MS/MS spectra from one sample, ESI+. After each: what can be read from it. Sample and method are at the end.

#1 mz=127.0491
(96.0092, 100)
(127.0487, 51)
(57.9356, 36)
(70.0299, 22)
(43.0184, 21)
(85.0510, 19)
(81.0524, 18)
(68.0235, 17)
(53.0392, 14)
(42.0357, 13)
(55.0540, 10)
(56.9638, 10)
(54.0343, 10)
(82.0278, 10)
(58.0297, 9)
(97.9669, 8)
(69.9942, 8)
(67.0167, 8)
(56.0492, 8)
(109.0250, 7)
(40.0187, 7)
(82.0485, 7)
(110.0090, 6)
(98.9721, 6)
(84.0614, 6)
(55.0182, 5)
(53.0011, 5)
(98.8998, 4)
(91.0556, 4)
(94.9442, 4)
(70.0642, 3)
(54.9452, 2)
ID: By mass alone: 82.0278 C4H4NO+, 68.0235 C2H2N3+, 56.0492 C3H6N+, 55.0540 C4H7+, 54.0343 C3H4N+, 53.0392 C4H5+, 43.0184 C2H3O+, 40.0187 C2H2N+.

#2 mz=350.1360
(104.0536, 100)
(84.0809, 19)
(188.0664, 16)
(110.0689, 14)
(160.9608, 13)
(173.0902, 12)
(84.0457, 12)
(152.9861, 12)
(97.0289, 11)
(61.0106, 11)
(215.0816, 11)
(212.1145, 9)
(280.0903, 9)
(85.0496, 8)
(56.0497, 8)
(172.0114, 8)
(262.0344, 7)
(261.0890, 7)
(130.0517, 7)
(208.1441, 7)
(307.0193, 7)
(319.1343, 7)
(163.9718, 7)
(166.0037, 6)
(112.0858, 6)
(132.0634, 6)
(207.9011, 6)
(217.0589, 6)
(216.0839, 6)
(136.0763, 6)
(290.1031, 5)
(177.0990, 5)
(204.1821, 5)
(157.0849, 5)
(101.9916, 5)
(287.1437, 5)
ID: By mass alone: 136.0763 C8H10NO+, 97.0289 C5H5O2+, 84.0809 C5H10N+, 56.0497 C3H6N+. Often a marker: 84.0809 (lysine or pipecolate immonium); isomers are possible.

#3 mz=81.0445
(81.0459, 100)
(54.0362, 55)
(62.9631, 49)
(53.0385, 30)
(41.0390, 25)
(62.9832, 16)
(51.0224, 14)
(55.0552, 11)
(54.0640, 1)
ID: Ion formula probably C4H5N2+.

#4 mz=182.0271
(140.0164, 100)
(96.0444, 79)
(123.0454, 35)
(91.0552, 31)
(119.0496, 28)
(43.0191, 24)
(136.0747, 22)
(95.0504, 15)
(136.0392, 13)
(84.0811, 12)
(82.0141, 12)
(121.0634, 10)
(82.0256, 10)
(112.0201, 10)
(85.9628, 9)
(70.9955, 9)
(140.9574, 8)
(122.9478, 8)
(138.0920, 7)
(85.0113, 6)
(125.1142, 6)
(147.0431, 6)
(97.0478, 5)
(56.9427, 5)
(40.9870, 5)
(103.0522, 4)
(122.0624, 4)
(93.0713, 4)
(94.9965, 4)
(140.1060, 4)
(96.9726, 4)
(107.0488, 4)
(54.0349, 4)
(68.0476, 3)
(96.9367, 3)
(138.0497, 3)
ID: Neutral losses: C2H2O to 140.0164. By mass alone: 96.0444 C5H6NO+.

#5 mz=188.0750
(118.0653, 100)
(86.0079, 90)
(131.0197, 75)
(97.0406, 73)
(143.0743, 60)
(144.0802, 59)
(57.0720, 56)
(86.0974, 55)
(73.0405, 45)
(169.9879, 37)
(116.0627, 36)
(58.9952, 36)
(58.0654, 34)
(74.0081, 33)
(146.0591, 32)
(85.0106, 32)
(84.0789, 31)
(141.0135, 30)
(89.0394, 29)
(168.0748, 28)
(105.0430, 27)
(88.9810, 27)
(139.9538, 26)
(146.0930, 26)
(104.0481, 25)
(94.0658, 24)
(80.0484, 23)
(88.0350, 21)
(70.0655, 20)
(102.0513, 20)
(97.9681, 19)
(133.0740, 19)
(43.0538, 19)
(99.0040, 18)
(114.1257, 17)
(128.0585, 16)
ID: By mass alone: 94.0658 C6H8N+, 70.0655 C4H8N+, 58.0654 C3H8N+, 43.0538 C3H7+. Often a marker: 70.0655 (proline immonium); isomers are possible.

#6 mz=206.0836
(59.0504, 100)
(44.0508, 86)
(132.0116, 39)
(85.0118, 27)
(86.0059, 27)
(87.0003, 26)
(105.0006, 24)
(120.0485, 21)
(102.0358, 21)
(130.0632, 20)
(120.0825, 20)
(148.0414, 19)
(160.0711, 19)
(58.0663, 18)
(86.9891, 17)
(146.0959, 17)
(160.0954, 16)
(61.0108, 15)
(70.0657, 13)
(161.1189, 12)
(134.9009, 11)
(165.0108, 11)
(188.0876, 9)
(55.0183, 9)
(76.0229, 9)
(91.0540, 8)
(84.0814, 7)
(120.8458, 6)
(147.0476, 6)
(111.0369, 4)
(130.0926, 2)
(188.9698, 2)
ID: Ion formula probably C8H16NO3S+.

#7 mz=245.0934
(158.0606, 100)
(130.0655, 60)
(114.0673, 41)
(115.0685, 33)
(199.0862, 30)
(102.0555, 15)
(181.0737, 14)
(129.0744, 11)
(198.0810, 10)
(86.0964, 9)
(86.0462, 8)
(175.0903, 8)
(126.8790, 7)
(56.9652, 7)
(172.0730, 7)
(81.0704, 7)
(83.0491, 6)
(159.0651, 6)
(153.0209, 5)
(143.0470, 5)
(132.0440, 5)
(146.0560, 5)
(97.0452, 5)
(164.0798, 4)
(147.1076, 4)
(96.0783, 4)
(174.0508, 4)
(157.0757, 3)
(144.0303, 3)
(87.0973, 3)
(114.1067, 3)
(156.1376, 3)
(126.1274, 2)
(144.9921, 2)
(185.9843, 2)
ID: By mass alone: 130.0655 C9H8N+, 83.0491 C5H7O+, 81.0704 C6H9+. Often a marker: 130.0655 (indole methylene); isomers are possible.

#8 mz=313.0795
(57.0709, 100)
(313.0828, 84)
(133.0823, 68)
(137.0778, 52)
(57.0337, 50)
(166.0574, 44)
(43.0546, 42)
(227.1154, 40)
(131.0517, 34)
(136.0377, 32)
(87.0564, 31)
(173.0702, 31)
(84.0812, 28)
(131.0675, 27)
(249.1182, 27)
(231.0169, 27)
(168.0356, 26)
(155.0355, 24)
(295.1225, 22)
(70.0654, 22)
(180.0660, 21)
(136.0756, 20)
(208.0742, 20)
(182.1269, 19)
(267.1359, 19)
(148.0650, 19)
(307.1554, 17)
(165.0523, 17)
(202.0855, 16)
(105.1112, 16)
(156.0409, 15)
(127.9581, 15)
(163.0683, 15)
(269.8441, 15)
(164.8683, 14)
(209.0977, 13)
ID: By mass alone: 136.0756 C8H10NO+, 84.0812 C5H10N+, 70.0654 C4H8N+, 57.0337 C3H5O+, 43.0546 C3H7+. Often a marker: 136.0756 (tyrosine immonium), 84.0812 (lysine or pipecolate immonium), 70.0654 (proline immonium); isomers are possible.

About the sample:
Sample origin: Homo sapiens
Instrument: 6545 Q-TOF LC/MS
Title: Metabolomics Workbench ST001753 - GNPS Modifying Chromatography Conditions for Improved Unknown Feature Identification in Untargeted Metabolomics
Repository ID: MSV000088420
